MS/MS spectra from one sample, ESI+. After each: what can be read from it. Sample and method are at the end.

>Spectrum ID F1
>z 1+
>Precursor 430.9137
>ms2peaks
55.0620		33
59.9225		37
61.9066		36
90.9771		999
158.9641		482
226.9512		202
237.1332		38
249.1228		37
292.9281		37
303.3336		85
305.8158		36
Reads as salt cluster ion (C6H6O12Na7+). Confidence 0.84. Elutes at 12.3 min.

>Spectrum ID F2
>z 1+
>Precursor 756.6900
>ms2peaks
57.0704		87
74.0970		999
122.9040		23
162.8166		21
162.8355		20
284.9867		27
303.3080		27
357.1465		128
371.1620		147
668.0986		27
Ranked ion formulas (unconfirmed): C46H94NO4S+ (44% of fragment height). Low-mass fragments fit 74.0970 C4H12N+, 57.0704 C4H9+. Elutes at 12.3 min.

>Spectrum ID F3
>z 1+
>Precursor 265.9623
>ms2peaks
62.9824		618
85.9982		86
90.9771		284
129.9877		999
Likely inorganic or metal-containing ion. Confidence 0.80. Elutes at 12.3 min.

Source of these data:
Source given for the study: environmental samples
Mass spectrometer: Q Exactive HF
Preparation in this study: Seawater extracted on PPL solid phase cartridges; algal tissue extracts; LC-MS/MS on Q Exactive HF.
Sample: setting: kelp forest site 2; extract: PPL solid phase extraction; water position: Benthos; material: seawater dissolved organic matter
Study: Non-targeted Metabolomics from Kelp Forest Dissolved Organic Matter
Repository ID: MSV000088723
